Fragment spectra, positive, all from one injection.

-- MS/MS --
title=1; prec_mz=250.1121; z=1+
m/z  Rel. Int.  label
69.0703  14  C5H9+
134.0466  2
182.0493  100  C6H8N5S+ loss of C5H8
183.0524  2
194.0490  13  C7H8N5S+ loss of C4H8
213.8230  2
250.1117  47  precursor
-> Tentatively N-(3-methylbut-2-enyl)-2-methylsulfanyl-7H-purin-6-amine, CSc1nc(NCC=C(C)C)c2[nH]cnc2n1 (C11H15N5S, [M+H]+). Confidence 0.62. tR 252 s.
Chance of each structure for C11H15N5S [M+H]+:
  N-(3-methylbut-2-enyl)-2-methylsulfanyl-7H-purin-6-amine, CSc1nc(NCC=C(C)C)c2[nH]cnc2n1, p=0.62
  none of these, p=0.38

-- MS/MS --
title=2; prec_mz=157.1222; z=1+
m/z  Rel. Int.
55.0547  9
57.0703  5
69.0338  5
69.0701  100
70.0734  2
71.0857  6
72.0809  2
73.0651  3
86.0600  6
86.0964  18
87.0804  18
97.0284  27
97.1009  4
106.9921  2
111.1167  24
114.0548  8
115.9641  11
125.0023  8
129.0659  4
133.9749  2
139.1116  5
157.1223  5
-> Mass differences fit CH2O2 to 111.1167. Small ions: 139.1116 C9H15O+, 111.1167 C8H15+, 87.0804 C5H11O+, 86.0964 C5H12N+, 86.0600 C4H8NO+, 71.0857 C5H11+, 69.0701 C5H9+, 69.0338 C4H5O+, 55.0547 C4H7+. Possible markers: 86.0964 (leucine or isoleucine immonium). No confident formula. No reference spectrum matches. tR 254 s.

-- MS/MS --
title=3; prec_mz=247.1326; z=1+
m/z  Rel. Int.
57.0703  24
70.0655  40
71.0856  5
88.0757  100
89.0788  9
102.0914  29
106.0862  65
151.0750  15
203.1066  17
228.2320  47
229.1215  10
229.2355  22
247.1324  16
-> Mass differences fit H2O to 229.1215. Small ions: 102.0914 C5H12NO+, 88.0757 C4H10NO+, 71.0856 C5H11+, 70.0655 C4H8N+, 57.0703 C4H9+. Possible markers: 70.0655 (proline immonium). No confident formula. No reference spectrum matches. tR 258 s.

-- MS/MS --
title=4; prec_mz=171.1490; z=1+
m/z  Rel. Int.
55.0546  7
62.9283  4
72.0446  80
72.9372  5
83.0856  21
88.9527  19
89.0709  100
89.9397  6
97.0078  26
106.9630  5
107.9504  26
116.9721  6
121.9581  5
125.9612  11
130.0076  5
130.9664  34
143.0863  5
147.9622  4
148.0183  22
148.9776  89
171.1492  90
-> Tentatively 3-Cyclohexyl-1,1-dimethylurea, CN(C)C(=O)NC1CCCCC1 (C9H18N2O, [M+H]+). tR 259 s.

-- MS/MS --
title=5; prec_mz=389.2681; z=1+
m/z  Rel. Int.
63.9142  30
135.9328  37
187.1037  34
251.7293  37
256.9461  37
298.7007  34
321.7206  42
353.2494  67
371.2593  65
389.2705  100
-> Ion formula probably C24H37O4+. tR 261 s.

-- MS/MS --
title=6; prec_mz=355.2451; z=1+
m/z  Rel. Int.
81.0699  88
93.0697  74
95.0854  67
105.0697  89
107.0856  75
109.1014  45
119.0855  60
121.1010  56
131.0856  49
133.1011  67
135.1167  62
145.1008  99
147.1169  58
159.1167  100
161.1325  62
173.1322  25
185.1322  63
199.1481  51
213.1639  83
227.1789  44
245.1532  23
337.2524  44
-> Small ions: 173.1322 C13H17+, 161.1325 C12H17+, 159.1167 C12H15+, 147.1169 C11H15+, 145.1008 C11H13+, 135.1167 C10H15+, 133.1011 C10H13+, 131.0856 C10H11+, 121.1010 C9H13+, 119.0855 C9H11+, 109.1014 C8H13+, 107.0856 C8H11+, 105.0697 C8H9+, 95.0854 C7H11+, 93.0697 C7H9+, 81.0699 C6H9+. Tentative formulas, best first: C24H35S+ 0.12; C18H36NaO5+ 0.11. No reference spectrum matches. tR 262 s.

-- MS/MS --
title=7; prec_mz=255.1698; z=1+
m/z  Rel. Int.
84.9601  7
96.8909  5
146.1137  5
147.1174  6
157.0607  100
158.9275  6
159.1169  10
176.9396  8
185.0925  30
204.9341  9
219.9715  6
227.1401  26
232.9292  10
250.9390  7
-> Small ions: 157.0607 C6H9N2O3+. No confident formula. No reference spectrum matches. tR 265 s.

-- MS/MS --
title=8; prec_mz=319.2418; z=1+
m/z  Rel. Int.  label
81.0701  8  C6H9+
159.1176  8  C12H15+
209.1334  7
223.1472  11  C17H19+ loss of C7H12
263.1796  10  C20H23+ loss of C4H8
319.2417  100  precursor
-> Ion formula probably C24H31+. Confidence 0.78. tR 268 s.

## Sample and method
Organism: Rattus
Instrument: Q Exactive
Preparation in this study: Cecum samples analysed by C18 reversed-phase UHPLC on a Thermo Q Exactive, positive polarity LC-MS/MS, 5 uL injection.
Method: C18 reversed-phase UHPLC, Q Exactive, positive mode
Material: cecum
Title: SEED - Rat Cecum
MassIVE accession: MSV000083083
